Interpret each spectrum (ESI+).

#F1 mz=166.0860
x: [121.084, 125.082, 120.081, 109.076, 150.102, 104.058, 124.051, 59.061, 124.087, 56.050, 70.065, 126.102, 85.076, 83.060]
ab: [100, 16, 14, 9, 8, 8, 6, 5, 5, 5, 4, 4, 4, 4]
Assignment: Ion formula C9H12NO2+; adduct and structure open. Much of the strong signal is not assigned to this ion. It comes off at 230 s.

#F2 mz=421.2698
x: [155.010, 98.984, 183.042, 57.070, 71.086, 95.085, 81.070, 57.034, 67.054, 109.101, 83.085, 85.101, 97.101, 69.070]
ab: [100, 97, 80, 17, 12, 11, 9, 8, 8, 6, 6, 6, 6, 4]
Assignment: Best ion formula, uncertain: C21H42O6P+. Confidence 0.58. It comes off at 233 s.
Peak formulas, by exact mass: 183.042 C5H12O5P+ | 155.010 C3H8O5P+ | 109.101 C8H13+ | 98.984 H4O4P+ | 97.101 C7H13+ | 95.085 C7H11+ | 85.101 C6H13+ | 83.085 C6H11+ | 81.070 C6H9+ | 71.086 C5H11+ | 69.070 C5H9+ | 67.054 C5H7+ | 57.070 C4H9+ | 57.034 C3H5O+

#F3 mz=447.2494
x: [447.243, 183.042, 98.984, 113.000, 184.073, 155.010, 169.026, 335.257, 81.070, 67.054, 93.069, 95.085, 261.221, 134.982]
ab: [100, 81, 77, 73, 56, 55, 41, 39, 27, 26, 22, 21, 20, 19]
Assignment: Small ions: 95.085 C7H11+, 93.069 C7H9+, 81.070 C6H9+, 67.054 C5H7+. No formula scored well. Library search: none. It comes off at 233 s.

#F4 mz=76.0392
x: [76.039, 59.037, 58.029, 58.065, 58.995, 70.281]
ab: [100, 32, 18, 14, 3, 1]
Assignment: C2H6NO2+; most likely C2H5NO2 as [M+H]+. No structure assigned. Confidence 0.99. It comes off at 233 s.
Ranked candidates for C2H5NO2 [M+H]+: aci-nitroethane, CC=[N+]([O-])O, p=0.22 | Acetohydroxamic acid, CC(=O)NO, p=0.11 | N-hydroxy-N-methylformamide, CN(O)C=O, p=0.04 | N-methoxymethanimine oxide, C=[N+]([O-])OC, p=0.03 | something else, p=0.60
Peak formulas, by exact mass: 76.039 C2H6NO2+ precursor | 58.029 C2H4NO+ (H2O lost)

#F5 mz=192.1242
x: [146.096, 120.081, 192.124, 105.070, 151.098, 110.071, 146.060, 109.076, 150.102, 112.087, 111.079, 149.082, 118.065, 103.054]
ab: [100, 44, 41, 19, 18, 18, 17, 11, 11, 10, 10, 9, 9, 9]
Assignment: Best ion formula, uncertain: C9H14N5+. A better scan would help confirm this. Confidence 0.76. It comes off at 239 s.
Peak formulas, by exact mass: 192.124 C9H14N5+ precursor | 151.098 C7H11N4+ (C2H3N lost) | 150.102 C8H12N3+ (CH2N2 lost) | 149.082 C7H9N4+ (C2H5N lost) | 112.087 C5H10N3+ (C4H4N2 lost) | 110.071 C5H8N3+ (C4H6N2 lost) | 109.076 C6H9N2+ (C3H5N3 lost)

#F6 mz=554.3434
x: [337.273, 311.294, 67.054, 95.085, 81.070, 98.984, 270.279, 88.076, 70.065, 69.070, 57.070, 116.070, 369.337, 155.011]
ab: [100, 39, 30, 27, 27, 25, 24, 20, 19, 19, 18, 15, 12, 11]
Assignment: Tentatively the lipid PE 21:0;O (C26H52NO9P, [M+H]+). This spectrum alone may not be enough to confirm it. Confidence 0.52. It comes off at 239 s.
Peak formulas, by exact mass: 369.337 C23H45O3+ | 337.273 C21H37O3+ | 311.294 C20H39O2+ | 270.279 C17H36NO+ | 155.011 C3H8O5P+ | 116.070 C5H10NO2+ | 98.984 H4O4P+ | 95.085 C7H11+ | 88.076 C4H10NO+ | 81.070 C6H9+ | 70.065 C4H8N+ | 69.070 C5H9+ | 67.054 C5H7+ | 57.070 C4H9+

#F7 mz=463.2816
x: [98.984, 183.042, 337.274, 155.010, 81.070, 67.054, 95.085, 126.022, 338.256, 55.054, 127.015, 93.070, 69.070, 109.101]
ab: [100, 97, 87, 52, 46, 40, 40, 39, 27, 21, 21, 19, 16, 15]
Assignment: Tentatively CCCCCC=CCC=CCCCCCCCC(=O)OCC(O)COP(=O)(O)OCC or a related isomer (C23H43O7P, [M+H]+). Likely class: Glycerophospholipids. Confidence 0.60. It comes off at 240 s.
Ranked candidates for C23H43O7P [M+H]+: CCCCCC=CCC=CCCCCCCCC(=O)OCC(O)COP(=O)(O)OCC, p=0.60 | CCCCCC=CCC=CCCCCCCCC(=O)OC(CO)COP(=O)(O)OCC (in silico), p=0.03 | something else, p=0.37
Peak formulas, by exact mass: 337.274 C21H37O3+ | 183.042 C5H12O5P+ | 155.010 C3H8O5P+ | 127.015 C2H8O4P+ | 109.101 C8H13+ | 98.984 H4O4P+ | 95.085 C7H11+ | 93.070 C7H9+ | 81.070 C6H9+ | 69.070 C5H9+ | 67.054 C5H7+ | 55.054 C4H7+

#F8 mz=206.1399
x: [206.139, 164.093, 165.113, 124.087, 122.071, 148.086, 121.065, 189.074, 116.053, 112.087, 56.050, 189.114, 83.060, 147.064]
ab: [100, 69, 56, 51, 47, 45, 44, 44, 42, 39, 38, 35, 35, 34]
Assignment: Best ion formula, uncertain: C10H16N5+. Confidence 0.80. It comes off at 241 s.
Peak formulas, by exact mass: 206.139 C10H16N5+ precursor | 189.114 C10H13N4+ (NH3 lost) | 165.113 C8H13N4+ (C2H3N lost) | 164.093 C7H10N5+ (C3H6 lost) | 148.086 C8H10N3+ (C2H6N2 lost) | 124.087 C6H10N3+ (C4H6N2 lost) | 122.071 C6H8N3+ (C4H8N2 lost) | 112.087 C5H10N3+ (C5H6N2 lost) | 83.060 C4H7N2+ | 56.050 C3H6N+

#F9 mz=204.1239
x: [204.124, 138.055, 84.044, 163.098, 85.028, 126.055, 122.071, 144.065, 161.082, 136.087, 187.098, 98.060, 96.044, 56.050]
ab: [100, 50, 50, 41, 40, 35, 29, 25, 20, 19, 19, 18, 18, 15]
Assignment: Best ion formula, uncertain: C10H14N5+. A better scan would help confirm this. Confidence 0.79. It comes off at 242 s.
Peak formulas, by exact mass: 204.124 C10H14N5+ precursor | 187.098 C10H11N4+ (NH3 lost) | 163.098 C8H11N4+ (C2H3N lost) | 161.082 C8H9N4+ (C2H5N lost) | 136.087 C7H10N3+ (C3H4N2 lost) | 122.071 C6H8N3+ (C4H6N2 lost) | 56.050 C3H6N+

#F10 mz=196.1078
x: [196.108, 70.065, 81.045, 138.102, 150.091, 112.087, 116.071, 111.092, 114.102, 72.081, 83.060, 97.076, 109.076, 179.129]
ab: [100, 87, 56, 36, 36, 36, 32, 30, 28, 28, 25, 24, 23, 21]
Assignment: [M+H]+ of C9H13N3O2; best candidate, uncertain: 1-(1H-imidazol-5-ylmethyl)pyrrolidine-2-carboxylic acid, O=C(O)C1CCCN1Cc1cnc[nH]1. Confidence 0.57. It comes off at 242 s.
Ranked candidates for C9H13N3O2 [M+H]+: 1-(1H-imidazol-5-ylmethyl)pyrrolidine-2-carboxylic acid, O=C(O)C1CCCN1Cc1cnc[nH]1, p=0.57 | 3-(1H-imidazol-5-yl)-2-(prop-2-enylamino)propanoic acid, C=CCNC(Cc1cnc[nH]1)C(=O)O, p=0.05 | something else, p=0.38
Peak formulas, by exact mass: 196.108 C9H14N3O2+ precursor | 138.102 C7H12N3+ (C2H2O2 lost) | 116.071 C5H10NO2+ (C4H4N2 lost) | 114.102 C5H12N3+ (C4H2O2 lost) | 112.087 C5H10N3+ (C4H4O2 lost) | 111.092 C6H11N2+ (C3H3NO2 lost) | 109.076 C6H9N2+ (C3H5NO2 lost) | 97.076 C5H9N2+ (C4H5NO2 lost) | 83.060 C4H7N2+ | 81.045 C4H5N2+ | 72.081 C4H10N+ | 70.065 C4H8N+

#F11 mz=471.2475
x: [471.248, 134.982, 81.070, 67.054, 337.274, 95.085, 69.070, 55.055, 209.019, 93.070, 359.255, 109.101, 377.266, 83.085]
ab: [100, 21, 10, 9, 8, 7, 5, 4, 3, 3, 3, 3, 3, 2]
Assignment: Tentatively CCCCCC=CCC=CCCCCCCCC(=O)OCC(O)COP(=O)(O)OC or a related isomer (C22H41O7P, [M+Na]+). Likely class: Glycerophospholipids. Confidence 0.57. It comes off at 242 s.
Ranked candidates for C22H41O7P [M+Na]+: CCCCCC=CCC=CCCCCCCCC(=O)OCC(O)COP(=O)(O)OC, p=0.57 | CCCCCC=CCC=CCCCCCCCC(=O)OC(CO)COP(=O)(O)OC (in silico), p=0.04 | something else, p=0.39
Peak formulas, by exact mass: 471.248 C22H41NaO7P+ precursor | 377.266 C21H38NaO4+ (CH3O3P lost) | 359.255 C21H36NaO3+ | 337.274 C21H37O3+ | 209.019 C4H11NaO6P+ | 134.982 CH5NaO4P+ | 109.101 C8H13+ | 95.085 C7H11+ | 93.070 C7H9+ | 83.085 C6H11+ | 81.070 C6H9+ | 69.070 C5H9+ | 67.054 C5H7+ | 55.055 C4H7+

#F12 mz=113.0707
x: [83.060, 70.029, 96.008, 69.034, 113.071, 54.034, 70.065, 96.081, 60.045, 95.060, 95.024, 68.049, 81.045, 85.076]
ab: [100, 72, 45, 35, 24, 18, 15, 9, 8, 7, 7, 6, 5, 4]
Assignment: C5H9N2O+; most likely C5H8N2O as [M+H]+. No structure assigned. Confidence 0.85. It comes off at 248 s.
Ranked candidates for C5H8N2O [M+H]+: 2H-pyrimidin-1-ylmethanol, OCN1C=CC=NC1, p=0.18 | 1H-pyrazin-4-ylmethanol, OCN1C=CNC=C1, p=0.03 | something else, p=0.79
Peak formulas, by exact mass: 113.071 C5H9N2O+ precursor | 95.060 C5H7N2+ (H2O lost) | 85.076 C4H9N2+ (CO lost) | 83.060 C4H7N2+ (CH2O lost) | 81.045 C4H5N2+ (CH4O lost) | 70.065 C4H8N+ (HNCO lost) | 70.029 C3H4NO+ (C2H5N lost) | 69.034 C4H5O+ (CH4N2 lost) | 68.049 C4H6N+ (CH3NO lost) | 60.045 C2H6NO+ (C3H3N lost) | 54.034 C3H4N+ (C2H5NO lost)

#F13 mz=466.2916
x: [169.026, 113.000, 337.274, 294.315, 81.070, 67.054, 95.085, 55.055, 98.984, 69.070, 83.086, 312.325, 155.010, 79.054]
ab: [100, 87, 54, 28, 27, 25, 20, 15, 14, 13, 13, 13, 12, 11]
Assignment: Best ion formula, uncertain: C22H45NO7P+. Confidence 0.65. It comes off at 249 s.
Ranked candidates: CCCCCC=CCC=CCCCCCCCC(=O)OCC(O)COP(=O)(O)OC as [M+NH4]+, p=0.12 | LPE(17:1/0:0), CCCCCCC1CC1CCCCCCCC(=O)OCC(O)COP(=O)(O)OCCN as [M+H]+, p=0.03 | something else, p=0.85
Peak formulas, by exact mass: 337.274 C21H37O3+ | 312.325 C20H42NO+ | 294.315 C20H40N+ | 169.026 C4H10O5P+ | 155.010 C3H8O5P+ | 113.000 CH6O4P+ | 98.984 H4O4P+ | 95.085 C7H11+ | 83.086 C6H11+ | 81.070 C6H9+ | 79.054 C6H7+ | 69.070 C5H9+ | 67.054 C5H7+ | 55.055 C4H7+

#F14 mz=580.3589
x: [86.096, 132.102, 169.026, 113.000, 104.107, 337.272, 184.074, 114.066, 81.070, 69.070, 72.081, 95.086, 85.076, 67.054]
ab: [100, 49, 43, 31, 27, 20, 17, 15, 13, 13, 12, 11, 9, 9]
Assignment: Small ions: 132.102 C6H14NO2+, 114.066 C4H8N3O+, 104.107 C5H14NO+, 95.086 C7H11+, 86.096 C5H12N+, 85.076 C4H9N2+, 81.070 C6H9+, 72.081 C4H10N+, 69.070 C5H9+, 67.054 C5H7+. No formula scored well. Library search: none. It comes off at 250 s.

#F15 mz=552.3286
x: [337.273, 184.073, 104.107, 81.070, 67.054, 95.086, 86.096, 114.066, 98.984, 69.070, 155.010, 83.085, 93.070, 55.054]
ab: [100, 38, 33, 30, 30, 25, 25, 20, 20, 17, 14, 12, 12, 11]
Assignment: Candidate ion formulas, none certain: C26H51NO9P+ (score 0.79, explains 95%); C31H47NNaO6+ (score 0.08, explains 95%). Top candidate: [M+H]+ of C26H50NO9P. Assuming C26H51NO9P+: assigned ions: 337.273 C21H37O3+, 184.073 C5H15NO4P+, 155.010 C3H8O5P+, 104.107 C5H14NO+, 98.984 H4O4P+, 95.086 C7H11+, 93.070 C7H9+, 86.096 C5H12N+, 83.085 C6H11+, 81.070 C6H9+, 69.070 C5H9+, 67.054 C5H7+, 55.054 C4H7+. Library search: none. It comes off at 250 s.

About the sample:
Species: Mus musculus
MS platform: Q Exactive
Preparation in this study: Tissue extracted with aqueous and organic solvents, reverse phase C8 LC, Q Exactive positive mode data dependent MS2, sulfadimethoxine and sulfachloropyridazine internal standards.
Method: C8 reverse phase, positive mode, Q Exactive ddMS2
Distance from anus: 35 cm
Health: healthy
Material: small intestine tissue
Setting: jejunum
Time: 12 days post infection
Treatment: uninfected control
Dataset: Mice GIMap Small-Intestine Positive
